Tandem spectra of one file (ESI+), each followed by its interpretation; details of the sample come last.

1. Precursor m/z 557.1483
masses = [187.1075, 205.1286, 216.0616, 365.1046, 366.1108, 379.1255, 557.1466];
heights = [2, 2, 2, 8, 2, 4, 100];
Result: Ion formula C19H34KO16+; adduct and structure open. Another ion of the same compound would help confirm this. Observed at 18 s.

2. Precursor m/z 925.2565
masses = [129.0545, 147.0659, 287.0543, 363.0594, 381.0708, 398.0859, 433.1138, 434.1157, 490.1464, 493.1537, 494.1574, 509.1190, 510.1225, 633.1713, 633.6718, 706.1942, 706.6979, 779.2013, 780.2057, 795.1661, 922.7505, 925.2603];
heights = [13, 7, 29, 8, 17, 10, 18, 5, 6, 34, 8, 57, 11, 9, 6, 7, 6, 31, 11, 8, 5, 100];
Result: C39H50NaO24+; most likely C39H50O24 as [M+Na]+. No structure assigned. Estimated probability 0.96. Observed at 202 s.
Peaks:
129.0545: C6H9O3+
147.0659: C6H11O4+
398.0859: C17H18O11+•
433.1138: C21H21O10+
493.1537: C18H30NaO14+
633.1713: C19H37O23+
779.2013: C33H40NaO20+
925.2603: precursor

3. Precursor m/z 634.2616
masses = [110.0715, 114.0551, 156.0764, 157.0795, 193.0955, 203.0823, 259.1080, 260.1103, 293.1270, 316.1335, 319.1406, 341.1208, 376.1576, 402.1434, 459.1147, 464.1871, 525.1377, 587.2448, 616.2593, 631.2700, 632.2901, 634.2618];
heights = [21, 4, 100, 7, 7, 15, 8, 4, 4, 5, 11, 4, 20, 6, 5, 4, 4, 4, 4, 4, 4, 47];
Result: Fragments with one fitting formula: 156.0764 C6H10N3O2+, 110.0715 C5H8N3+. Commonly read as 110.0715 (histidine immonium), though other structures fit. Formula: undetermined. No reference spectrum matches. Observed at 231 s.

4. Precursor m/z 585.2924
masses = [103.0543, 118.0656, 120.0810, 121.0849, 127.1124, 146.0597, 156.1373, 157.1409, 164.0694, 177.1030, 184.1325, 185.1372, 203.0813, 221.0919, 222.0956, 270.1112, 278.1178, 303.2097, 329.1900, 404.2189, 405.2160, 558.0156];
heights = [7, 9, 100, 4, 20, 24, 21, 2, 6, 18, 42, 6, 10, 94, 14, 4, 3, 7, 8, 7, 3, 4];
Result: Fragments with one fitting formula: 127.1124 C8H15O+, 120.0810 C8H10N+, 118.0656 C8H8N+, 103.0543 C8H7+. Commonly read as 120.0810 (phenylalanine immonium), though other structures fit. Formula: undetermined. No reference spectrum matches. Observed at 294 s.

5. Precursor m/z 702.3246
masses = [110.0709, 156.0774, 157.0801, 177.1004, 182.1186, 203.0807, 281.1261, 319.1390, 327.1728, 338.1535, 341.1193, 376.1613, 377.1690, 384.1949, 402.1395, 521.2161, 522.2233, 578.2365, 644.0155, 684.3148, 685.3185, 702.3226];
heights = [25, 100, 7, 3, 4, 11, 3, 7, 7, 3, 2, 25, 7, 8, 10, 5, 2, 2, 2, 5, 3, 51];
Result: Fragments with one fitting formula: 156.0774 C6H10N3O2+, 110.0709 C5H8N3+. Commonly read as 110.0709 (histidine immonium), though other structures fit. Formula: undetermined. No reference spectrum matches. Observed at 298 s.

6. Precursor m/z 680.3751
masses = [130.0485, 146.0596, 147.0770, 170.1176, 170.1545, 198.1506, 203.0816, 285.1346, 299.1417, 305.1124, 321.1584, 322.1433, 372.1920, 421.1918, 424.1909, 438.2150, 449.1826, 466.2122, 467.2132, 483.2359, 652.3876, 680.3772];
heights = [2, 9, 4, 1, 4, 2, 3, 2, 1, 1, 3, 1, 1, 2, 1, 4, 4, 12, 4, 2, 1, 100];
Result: Fragments with one fitting formula: 170.1545 C10H20NO+, 170.1176 C9H16NO2+, 147.0770 C5H11N2O3+. Formula: undetermined. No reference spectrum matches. Observed at 309 s.

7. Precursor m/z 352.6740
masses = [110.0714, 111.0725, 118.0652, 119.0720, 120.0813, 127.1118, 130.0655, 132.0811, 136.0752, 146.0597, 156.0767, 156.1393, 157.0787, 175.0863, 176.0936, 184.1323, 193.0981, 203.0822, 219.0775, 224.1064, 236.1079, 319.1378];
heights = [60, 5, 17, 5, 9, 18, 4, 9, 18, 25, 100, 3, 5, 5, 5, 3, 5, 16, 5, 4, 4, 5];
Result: Fragments with one fitting formula: 132.0811 C9H10N+, 127.1118 C8H15O+, 120.0813 C8H10N+, 118.0652 C8H8N+, 110.0714 C5H8N3+. Commonly read as 110.0714 (histidine immonium), though other structures fit. Formula: undetermined. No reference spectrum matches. Observed at 311 s.

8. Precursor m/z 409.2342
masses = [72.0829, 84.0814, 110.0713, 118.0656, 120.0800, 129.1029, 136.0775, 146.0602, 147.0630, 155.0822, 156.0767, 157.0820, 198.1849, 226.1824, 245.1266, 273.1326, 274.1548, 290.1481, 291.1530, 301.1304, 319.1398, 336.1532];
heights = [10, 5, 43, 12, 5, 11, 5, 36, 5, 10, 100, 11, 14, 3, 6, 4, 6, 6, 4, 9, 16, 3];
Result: Fragments with one fitting formula: 156.0767 C6H10N3O2+, 155.0822 C7H11N2O2+, 129.1029 C6H13N2O+, 118.0656 C8H8N+, 110.0713 C5H8N3+. Commonly read as 110.0713 (histidine immonium), though other structures fit. Formula: undetermined. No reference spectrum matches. Observed at 316 s.

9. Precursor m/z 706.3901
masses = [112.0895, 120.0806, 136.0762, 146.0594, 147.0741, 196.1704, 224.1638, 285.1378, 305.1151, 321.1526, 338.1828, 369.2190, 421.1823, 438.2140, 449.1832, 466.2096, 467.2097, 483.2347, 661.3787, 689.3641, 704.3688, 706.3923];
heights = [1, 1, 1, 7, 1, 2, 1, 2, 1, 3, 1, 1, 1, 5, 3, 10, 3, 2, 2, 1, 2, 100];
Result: Precursor loses NH3 to 689.3641. Fragments with one fitting formula: 136.0762 C8H10NO+, 120.0806 C8H10N+. Formula: undetermined. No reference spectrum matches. Observed at 328 s.

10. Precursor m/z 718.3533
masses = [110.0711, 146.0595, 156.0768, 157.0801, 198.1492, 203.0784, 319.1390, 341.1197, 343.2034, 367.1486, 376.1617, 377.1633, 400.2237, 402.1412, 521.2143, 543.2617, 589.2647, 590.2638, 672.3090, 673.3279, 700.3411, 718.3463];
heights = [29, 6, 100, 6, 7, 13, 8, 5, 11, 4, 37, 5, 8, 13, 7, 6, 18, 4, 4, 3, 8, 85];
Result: Fragments with one fitting formula: 156.0768 C6H10N3O2+, 110.0711 C5H8N3+. Commonly read as 110.0711 (histidine immonium), though other structures fit. Formula: undetermined. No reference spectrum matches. Observed at 329 s.

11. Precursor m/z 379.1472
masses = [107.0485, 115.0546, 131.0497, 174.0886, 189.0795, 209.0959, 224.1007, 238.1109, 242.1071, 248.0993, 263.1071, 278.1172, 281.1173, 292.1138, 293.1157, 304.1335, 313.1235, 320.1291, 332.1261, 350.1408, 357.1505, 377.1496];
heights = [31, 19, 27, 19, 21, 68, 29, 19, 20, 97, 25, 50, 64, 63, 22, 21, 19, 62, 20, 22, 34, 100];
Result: Fragments with one fitting formula: 115.0546 C9H7+. Formula: undetermined. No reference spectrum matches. Observed at 334 s.

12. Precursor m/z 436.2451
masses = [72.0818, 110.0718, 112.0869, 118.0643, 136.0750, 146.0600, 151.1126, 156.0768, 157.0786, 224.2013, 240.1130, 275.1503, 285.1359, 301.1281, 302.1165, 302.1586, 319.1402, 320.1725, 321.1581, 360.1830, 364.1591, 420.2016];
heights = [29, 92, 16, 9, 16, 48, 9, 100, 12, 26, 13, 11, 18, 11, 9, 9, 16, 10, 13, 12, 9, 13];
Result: Fragments with one fitting formula: 156.0768 C6H10N3O2+, 112.0869 C5H10N3+, 110.0718 C5H8N3+. Commonly read as 110.0718 (histidine immonium), though other structures fit. Formula: undetermined. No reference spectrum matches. Observed at 334 s.

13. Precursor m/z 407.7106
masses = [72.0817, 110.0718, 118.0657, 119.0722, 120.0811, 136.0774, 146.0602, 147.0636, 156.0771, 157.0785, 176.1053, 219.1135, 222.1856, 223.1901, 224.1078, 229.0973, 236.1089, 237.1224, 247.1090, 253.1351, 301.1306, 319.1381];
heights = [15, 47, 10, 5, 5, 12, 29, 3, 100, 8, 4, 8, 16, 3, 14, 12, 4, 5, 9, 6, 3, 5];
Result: Fragments with one fitting formula: 156.0771 C6H10N3O2+, 120.0811 C8H10N+, 118.0657 C8H8N+, 110.0718 C5H8N3+. Commonly read as 110.0718 (histidine immonium), though other structures fit. Formula: undetermined. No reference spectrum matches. Observed at 337 s.

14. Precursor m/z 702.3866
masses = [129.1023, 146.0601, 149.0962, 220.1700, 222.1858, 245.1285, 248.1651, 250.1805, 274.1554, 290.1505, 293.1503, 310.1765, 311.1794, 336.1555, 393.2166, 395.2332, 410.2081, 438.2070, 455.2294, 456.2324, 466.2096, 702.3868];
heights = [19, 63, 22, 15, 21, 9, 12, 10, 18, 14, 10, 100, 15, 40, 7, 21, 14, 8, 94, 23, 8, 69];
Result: Fragments with one fitting formula: 149.0962 C10H13O+, 129.1023 C6H13N2O+. Tentative formulas, best first: C37H51F3N5O5+ (100% of fragment height). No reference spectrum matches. Observed at 340 s.

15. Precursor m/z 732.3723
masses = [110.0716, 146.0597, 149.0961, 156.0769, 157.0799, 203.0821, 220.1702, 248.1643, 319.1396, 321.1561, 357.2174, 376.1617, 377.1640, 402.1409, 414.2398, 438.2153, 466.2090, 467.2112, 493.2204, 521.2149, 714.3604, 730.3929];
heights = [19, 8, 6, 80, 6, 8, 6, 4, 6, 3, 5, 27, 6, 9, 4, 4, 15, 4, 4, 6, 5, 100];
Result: Fragments with one fitting formula: 156.0769 C6H10N3O2+, 149.0961 C10H13O+, 110.0716 C5H8N3+. Commonly read as 110.0716 (histidine immonium), though other structures fit. Formula: undetermined. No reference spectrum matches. Observed at 344 s.

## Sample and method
Source given for the study: food metagenome
MS platform: maXis
Study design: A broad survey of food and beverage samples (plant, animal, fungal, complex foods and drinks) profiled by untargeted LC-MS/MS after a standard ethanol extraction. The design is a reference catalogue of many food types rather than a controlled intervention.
Sample metadata: food category: food_source_plant; material: Lentils_dry_cooked_NS_as_to_fat_added_in_cooking; setting: solid material, frozen; extract: ethanol-water (19:1); method: C18 reverse phase UHPLC, ESI positive, Bruker maXis impact HD
Data set: GFOP - Food - Beverage - Data set 1
Tags: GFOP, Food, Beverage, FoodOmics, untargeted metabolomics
